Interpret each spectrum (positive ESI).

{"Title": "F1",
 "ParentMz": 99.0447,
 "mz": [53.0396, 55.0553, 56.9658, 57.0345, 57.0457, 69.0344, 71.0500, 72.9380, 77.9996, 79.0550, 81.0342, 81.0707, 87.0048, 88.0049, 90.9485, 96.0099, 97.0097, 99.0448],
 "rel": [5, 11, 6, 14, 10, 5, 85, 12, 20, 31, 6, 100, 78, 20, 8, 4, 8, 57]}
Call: Best ion formula, uncertain: C5H7O2+. Much of the strong signal is not assigned to this ion. Retention time: 17 s.

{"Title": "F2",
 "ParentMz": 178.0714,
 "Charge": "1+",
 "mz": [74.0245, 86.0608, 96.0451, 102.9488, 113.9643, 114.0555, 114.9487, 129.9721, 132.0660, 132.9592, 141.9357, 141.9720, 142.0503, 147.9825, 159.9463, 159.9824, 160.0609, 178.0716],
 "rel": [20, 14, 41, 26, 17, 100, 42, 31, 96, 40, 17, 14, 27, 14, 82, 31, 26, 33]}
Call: Likely formula C6H11NO5 ([M+H]+, ion C6H12NO5+). Retention time: 18 s.

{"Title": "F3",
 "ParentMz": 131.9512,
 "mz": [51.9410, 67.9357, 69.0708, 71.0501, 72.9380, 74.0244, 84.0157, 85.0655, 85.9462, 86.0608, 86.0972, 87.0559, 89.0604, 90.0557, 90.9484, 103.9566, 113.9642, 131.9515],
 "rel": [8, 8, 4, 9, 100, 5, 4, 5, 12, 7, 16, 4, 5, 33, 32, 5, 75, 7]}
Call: Probably not a sample metabolite as such: iron adduct ion, FeC3H3NNa+. Confidence 0.97. Retention time: 18 s.

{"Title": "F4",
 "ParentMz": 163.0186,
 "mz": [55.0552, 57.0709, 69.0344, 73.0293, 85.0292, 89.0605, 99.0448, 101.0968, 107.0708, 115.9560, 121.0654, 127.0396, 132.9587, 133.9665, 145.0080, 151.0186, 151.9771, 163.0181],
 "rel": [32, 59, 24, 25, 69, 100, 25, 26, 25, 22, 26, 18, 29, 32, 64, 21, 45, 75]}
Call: Precursor loses H2O to 145.0080. By mass alone: 85.0292 C4H5O2+, 73.0293 C3H5O2+, 69.0344 C4H5O+, 55.0552 C4H7+. Retention time: 19 s.

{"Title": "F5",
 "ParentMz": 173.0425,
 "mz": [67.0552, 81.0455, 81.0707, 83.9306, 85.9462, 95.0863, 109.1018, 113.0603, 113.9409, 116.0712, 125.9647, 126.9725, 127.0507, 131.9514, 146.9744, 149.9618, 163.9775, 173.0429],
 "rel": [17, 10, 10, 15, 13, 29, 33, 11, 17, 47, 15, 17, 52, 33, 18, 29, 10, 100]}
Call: By mass alone: 127.0507 C5H7N2O2+, 81.0455 C4H5N2+. Retention time: 19 s.

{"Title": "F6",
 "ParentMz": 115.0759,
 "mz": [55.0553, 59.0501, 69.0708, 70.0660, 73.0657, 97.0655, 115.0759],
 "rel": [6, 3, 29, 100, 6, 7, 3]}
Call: Precursor loses CH2O2 to 69.0708. By mass alone: 97.0655 C6H9O+, 73.0657 C4H9O+, 70.0660 C4H8N+, 69.0708 C5H9+, 55.0553 C4H7+. Possible markers: 70.0660 (proline immonium). Retention time: 20 s.

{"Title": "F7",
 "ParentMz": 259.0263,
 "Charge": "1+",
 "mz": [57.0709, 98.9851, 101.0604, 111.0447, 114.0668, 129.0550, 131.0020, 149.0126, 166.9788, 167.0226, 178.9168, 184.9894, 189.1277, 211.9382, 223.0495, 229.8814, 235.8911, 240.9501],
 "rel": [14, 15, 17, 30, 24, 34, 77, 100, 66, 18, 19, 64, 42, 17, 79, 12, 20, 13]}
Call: Reads as metal adduct ion. Confidence 0.57. Retention time: 21 s.

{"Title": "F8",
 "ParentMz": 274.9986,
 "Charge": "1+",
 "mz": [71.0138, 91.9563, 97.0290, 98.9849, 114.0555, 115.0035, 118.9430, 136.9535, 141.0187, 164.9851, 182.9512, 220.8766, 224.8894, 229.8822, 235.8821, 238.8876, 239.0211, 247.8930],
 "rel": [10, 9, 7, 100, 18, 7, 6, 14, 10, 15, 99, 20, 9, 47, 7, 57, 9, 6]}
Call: Reads as inorganic or metal-containing ion. Confidence 0.80. Retention time: 21 s.

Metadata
Source given for the study: C57BL/6
Instrument: Q-Exactive
Preparation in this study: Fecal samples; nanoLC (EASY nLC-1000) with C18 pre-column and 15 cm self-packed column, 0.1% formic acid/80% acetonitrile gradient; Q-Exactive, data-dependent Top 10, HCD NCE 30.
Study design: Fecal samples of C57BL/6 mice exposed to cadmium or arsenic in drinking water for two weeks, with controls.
Sample: method: nanoLC Q-Exactive positive DDA
Dataset: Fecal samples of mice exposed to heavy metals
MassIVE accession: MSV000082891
